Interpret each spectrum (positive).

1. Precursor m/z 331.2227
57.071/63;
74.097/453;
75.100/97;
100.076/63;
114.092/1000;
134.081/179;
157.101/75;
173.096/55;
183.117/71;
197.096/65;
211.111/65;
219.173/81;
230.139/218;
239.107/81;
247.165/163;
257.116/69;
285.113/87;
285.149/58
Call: Best ion formula, uncertain: C16H31N2O5+. (p = 0.57). Observed at 3.7 min.
Annotated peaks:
- 57.071 C4H9+
- 74.097 C4H12N+
- 100.076 C5H10NO+
- 114.092 C6H12NO+
- 134.081 C5H12NO3+
- 157.101 C12H13+
- 173.096 C12H13O+
- 183.117 C14H15+
- 230.139 C11H20NO4+

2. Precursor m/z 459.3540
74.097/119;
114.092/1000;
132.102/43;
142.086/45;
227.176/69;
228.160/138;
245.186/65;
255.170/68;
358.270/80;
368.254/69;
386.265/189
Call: Candidate ion formulas, none certain: C23H47N4O5+, score 0.20. Small ions: 114.092 C6H12NO+, 74.097 C4H12N+. Observed at 3.7 min.

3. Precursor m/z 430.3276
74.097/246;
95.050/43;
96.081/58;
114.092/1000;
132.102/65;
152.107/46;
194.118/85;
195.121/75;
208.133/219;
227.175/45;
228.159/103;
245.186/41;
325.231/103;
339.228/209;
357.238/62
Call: Candidate ion formulas, none certain: C22H44N3O5+, score 0.35. Small ions: 132.102 C6H14NO2+, 114.092 C6H12NO+, 96.081 C6H10N+, 74.097 C4H12N+. Observed at 3.7 min.

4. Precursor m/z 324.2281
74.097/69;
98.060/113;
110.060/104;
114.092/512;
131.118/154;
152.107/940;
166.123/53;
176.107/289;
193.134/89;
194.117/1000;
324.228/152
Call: C17H30N3O3+; most likely C17H29N3O3 as [M+H]+. No structure assigned. (p = 0.86). Observed at 3.7 min.
Annotated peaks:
- 74.097 C4H12N+
- 98.060 C5H8NO+
- 110.060 C6H8NO+
- 114.092 C6H12NO+
- 131.118 C6H15N2O+
- 152.107 C9H14NO+
- 166.123 C10H16NO+
- 176.107 C11H14NO+
- 193.134 C11H17N2O+
- 194.117 C11H16NO2+
- 324.228 C17H30N3O3+ precursor

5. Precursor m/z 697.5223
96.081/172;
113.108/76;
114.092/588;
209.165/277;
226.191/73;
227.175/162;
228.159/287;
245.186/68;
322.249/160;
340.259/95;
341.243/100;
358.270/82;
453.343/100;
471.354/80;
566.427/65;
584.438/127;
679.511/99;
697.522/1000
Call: [M+H]+ of C36H68N6O7, probably NCCCCCC(=O)NCCCCCC(=O)NCCCCCC(=O)NCCCCCC(=O)NCCCCCC(=O)NCCCCCC(=O)O. (p = 0.79). Observed at 3.8 min.
Annotated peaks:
- 96.081 C6H10N+
- 113.108 C6H13N2+
- 114.092 C6H12NO+ (*C(=O)CCCCCN)
- 209.165 C12H21N2O+
- 226.191 C12H24N3O+
- 227.175 C12H23N2O2+ (*C(=O)CCCCCNC(=O)CCCCCN)
- 228.159 C12H22NO3+ (*CCCCCC(=O)NCCCCCC(=O)O)
- 245.186 C12H25N2O3+ (*NCCCCCC(=O)NCCCCCC(=O)O)
- 322.249 C16H30N6O+•
- 340.259 C16H32N6O2+•
- 341.243 C16H31N5O3+•
- 697.522 C36H69N6O7+ precursor
Structure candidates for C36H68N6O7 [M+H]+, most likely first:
- NCCCCCC(=O)NCCCCCC(=O)NCCCCCC(=O)NCCCCCC(=O)NCCCCCC(=O)NCCCCCC(=O)O, p=0.79
- other, p=0.21

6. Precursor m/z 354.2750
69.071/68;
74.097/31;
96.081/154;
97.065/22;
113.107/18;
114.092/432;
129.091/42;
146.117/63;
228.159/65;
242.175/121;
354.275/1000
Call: Best ion formula, uncertain: C19H36N3O3+. (p = 0.62). Observed at 3.8 min.
Annotated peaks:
- 69.071 C5H9+
- 74.097 C4H12N+
- 96.081 C6H10N+
- 97.065 C6H9O+
- 113.107 C6H13N2+
- 114.092 C6H12NO+
- 129.091 C7H13O2+
- 146.117 C7H16NO2+
- 228.159 C12H22NO3+
- 354.275 C19H36N3O3+ precursor

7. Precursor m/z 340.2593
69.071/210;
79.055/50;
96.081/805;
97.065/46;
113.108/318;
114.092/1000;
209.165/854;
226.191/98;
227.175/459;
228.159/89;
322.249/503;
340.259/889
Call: [M+H]+ of C18H33N3O3, probably O=C1CCCCCNC(=O)CCCCCNC(=O)CCCCCN1. Likely class: Lactams. (p = 0.75). Observed at 3.8 min.
Annotated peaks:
- 69.071 C5H9+
- 79.055 C6H7+
- 96.081 C6H10N+
- 97.065 C6H9O+
- 113.108 C6H13N2+
- 114.092 C6H12NO+
- 209.165 C12H21N2O+
- 226.191 C12H24N3O+
- 227.175 C12H23N2O2+
- 228.159 C12H22NO3+
- 340.259 C18H34N3O3+ precursor
Structure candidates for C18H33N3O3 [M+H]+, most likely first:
- O=C1CCCCCNC(=O)CCCCCNC(=O)CCCCCN1, p=0.75
- other, p=0.25

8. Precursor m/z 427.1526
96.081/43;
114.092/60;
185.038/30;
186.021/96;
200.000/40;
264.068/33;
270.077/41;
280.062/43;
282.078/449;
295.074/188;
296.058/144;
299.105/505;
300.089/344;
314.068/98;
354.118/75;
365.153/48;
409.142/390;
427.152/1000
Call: Probably not a sample metabolite as such: iron adduct ion, FeC18H31N2O6+. (p = 0.75). Observed at 3.8 min.

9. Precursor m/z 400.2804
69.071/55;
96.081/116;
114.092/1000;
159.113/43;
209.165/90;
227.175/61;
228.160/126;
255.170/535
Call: Best ion formula, uncertain: C20H38N3O5+. (p = 0.61). Observed at 3.8 min.
Annotated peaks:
- 69.071 C5H9+
- 96.081 C6H10N+
- 114.092 C6H12NO+
- 159.113 C7H15N2O2+
- 209.165 C12H21N2O+
- 227.175 C12H23N2O2+
- 228.160 C12H22NO3+
- 255.170 C13H23N2O3+

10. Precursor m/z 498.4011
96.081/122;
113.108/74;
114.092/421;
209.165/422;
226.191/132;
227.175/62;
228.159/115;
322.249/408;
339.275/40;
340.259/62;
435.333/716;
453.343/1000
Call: Candidate ion formulas, none certain: C26H52N5O4+, score 0.12. Losses from the precursor: C2H7N to 453.343. Small ions: 114.092 C6H12NO+, 113.108 C6H13N2+, 96.081 C6H10N+. Observed at 3.8 min.

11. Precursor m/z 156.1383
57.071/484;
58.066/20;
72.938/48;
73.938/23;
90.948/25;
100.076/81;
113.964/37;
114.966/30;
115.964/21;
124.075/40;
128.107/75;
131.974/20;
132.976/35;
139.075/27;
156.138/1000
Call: C9H18NO+; most likely C9H17NO as [M+H]+. No structure assigned. (p = 0.83). Observed at 3.8 min.
Annotated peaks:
- 57.071 C4H9+ loss of C5H9NO
- 58.066 C3H8N+ loss of C6H10O
- 100.076 C5H10NO+ loss of C4H8
- 128.107 C7H14NO+ loss of C2H4
- 156.138 C9H18NO+ precursor

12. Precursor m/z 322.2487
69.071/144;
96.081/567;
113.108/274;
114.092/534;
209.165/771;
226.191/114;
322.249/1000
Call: Best ion formula, uncertain: C18H32N3O2+. (p = 0.83). Observed at 3.8 min.
Annotated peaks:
- 69.071 C5H9+
- 96.081 C6H10N+
- 113.108 C6H13N2+
- 114.092 C6H12NO+
- 209.165 C12H21N2O+
- 226.191 C12H24N3O+ loss of C6H8O
- 322.249 C18H32N3O2+ precursor

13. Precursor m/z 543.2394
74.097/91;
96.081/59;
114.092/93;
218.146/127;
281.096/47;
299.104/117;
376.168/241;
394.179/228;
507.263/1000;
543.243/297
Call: Losses from the precursor: HCl to 507.263. Small ions: 114.092 C6H12NO+, 96.081 C6H10N+, 74.097 C4H12N+. Observed at 3.8 min.

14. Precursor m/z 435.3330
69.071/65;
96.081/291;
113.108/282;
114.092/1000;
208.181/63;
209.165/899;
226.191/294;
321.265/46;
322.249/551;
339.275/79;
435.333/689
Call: Best ion formula, uncertain: C24H43N4O3+. This ion alone may not settle the call. (p = 0.76). Observed at 3.8 min.
Annotated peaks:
- 69.071 C5H9+
- 96.081 C6H10N+
- 113.108 C6H13N2+
- 114.092 C6H12NO+
- 208.181 C12H22N3+
- 209.165 C12H21N2O+
- 226.191 C12H24N3O+
- 321.265 C18H33N4O+
- 435.333 C24H43N4O3+ precursor

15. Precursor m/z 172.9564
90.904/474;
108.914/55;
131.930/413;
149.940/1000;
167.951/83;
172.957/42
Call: Reads as inorganic or metal-containing ion. (p = 0.80). Observed at 3.9 min.

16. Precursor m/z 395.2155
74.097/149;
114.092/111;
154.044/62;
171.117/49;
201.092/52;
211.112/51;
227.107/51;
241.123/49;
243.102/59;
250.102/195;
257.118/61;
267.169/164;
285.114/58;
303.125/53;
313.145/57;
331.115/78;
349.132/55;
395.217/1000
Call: The ion is C18H32N2NaO6+. Likely class: Carboxylic acids and derivatives. This ion alone may not settle the call. (p = 0.96). Observed at 3.9 min.
Annotated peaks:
- 74.097 C4H12N+
- 114.092 C6H12NO+
- 171.117 C13H15+
- 201.092 C13H13O2+
- 211.112 C15H15O+
- 227.107 C15H15O2+
- 241.123 C16H17O2+
- 243.102 C15H15O3+
- 257.118 C16H17O3+
- 267.169 C12H24N2NaO3+
- 395.217 C18H32N2NaO6+ precursor

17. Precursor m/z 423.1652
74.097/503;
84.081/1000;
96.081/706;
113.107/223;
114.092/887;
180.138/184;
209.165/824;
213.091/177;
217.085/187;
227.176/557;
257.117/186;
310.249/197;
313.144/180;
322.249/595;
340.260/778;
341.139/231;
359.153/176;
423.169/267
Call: Small ions: 114.092 C6H12NO+, 113.107 C6H13N2+, 96.081 C6H10N+, 84.081 C5H10N+. Possible markers: 84.081 (lysine or pipecolate immonium). Observed at 3.9 min.

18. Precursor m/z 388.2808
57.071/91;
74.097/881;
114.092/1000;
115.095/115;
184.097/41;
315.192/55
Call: Best ion formula, uncertain: C19H38N3O5+. This ion alone may not settle the call. (p = 0.78). Observed at 3.9 min.
Annotated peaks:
- 57.071 C4H9+
- 74.097 C4H12N+
- 114.092 C6H12NO+
- 184.097 C9H14NO3+
- 315.192 C15H27N2O5+ loss of C4H11N

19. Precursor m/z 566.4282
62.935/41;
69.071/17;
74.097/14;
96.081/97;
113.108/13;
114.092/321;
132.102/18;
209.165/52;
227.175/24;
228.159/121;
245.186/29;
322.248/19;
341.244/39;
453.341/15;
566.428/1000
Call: Small ions: 132.102 C6H14NO2+, 114.092 C6H12NO+, 96.081 C6H10N+, 69.071 C5H9+. Observed at 3.9 min.

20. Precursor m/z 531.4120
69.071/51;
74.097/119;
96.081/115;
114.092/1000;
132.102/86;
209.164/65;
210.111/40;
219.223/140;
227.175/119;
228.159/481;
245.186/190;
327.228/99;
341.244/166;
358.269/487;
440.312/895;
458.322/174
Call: C27H55N4O6+; most likely C27H51N3O6 as [M+NH4]+. No structure assigned. Likely class: Fatty Acyls. (p = 0.88). Observed at 3.9 min.
Annotated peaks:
- 69.071 C5H9+
- 74.097 C4H12N+
- 96.081 C6H10N+
- 114.092 C6H12NO+
- 132.102 C6H14NO2+
- 227.175 C12H23N2O2+
- 228.159 C12H22NO3+
- 245.186 C12H25N2O3+
- 327.228 C17H31N2O4+
- 341.244 C18H33N2O4+

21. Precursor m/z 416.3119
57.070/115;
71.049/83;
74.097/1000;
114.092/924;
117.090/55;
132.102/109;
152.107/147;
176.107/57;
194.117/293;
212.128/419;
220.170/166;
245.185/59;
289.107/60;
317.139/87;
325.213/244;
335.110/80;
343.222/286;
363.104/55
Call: Candidate ion formulas, none certain: C21H42N3O5+, score 0.20. Small ions: 152.107 C9H14NO+, 114.092 C6H12NO+, 74.097 C4H12N+, 71.049 C4H7O+, 57.070 C4H9+. Observed at 4.0 min.

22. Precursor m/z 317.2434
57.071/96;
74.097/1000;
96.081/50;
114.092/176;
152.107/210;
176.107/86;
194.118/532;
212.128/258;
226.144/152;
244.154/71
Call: Candidate ion formulas, none certain: C16H33N2O4+, score 0.30. Small ions: 114.092 C6H12NO+, 74.097 C4H12N+. Observed at 4.0 min.

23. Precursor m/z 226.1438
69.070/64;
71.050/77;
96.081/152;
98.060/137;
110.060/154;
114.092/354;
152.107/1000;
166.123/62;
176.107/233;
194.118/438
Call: C12H20NO3+; most likely C12H19NO3 as [M+H]+. No structure assigned. (p = 0.87). Observed at 4.0 min.
Annotated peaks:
- 69.070 C5H9+
- 71.050 C4H7O+
- 96.081 C6H10N+
- 98.060 C5H8NO+
- 110.060 C6H8NO+
- 114.092 C6H12NO+
- 152.107 C9H14NO+ loss of C3H6O2
- 166.123 C10H16NO+ loss of C2H4O2
- 176.107 C11H14NO+ loss of CH6O2
- 194.118 C11H16NO2+ loss of CH4O

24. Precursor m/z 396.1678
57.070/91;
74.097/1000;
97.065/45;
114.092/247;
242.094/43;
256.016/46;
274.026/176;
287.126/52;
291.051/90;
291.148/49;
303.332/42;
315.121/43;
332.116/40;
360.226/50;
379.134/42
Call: Candidate ion formulas, none certain: C18H27N3O5P+, score 0.09. Small ions: 114.092 C6H12NO+, 74.097 C4H12N+, 57.070 C4H9+. Observed at 4.0 min.

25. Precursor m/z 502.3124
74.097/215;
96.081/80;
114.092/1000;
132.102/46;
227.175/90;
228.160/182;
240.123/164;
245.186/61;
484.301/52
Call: Best ion formula, uncertain: C24H44N3O8+. This ion alone may not settle the call. (p = 0.64). Observed at 4.0 min.
Annotated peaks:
- 74.097 C4H12N+
- 96.081 C6H10N+
- 114.092 C6H12NO+
- 132.102 C6H14NO2+
- 228.160 C12H22NO3+
- 240.123 C12H18NO4+
- 245.186 C12H25N2O3+

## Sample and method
Source given for the study: environmental samples
Mass spectrometer: Q Exactive
Sample: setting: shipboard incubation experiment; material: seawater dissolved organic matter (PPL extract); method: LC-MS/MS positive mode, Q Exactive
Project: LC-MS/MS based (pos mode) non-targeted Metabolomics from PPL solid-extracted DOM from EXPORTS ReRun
Tags: dom, EXPORTS, Marine Metabolomics
Accession: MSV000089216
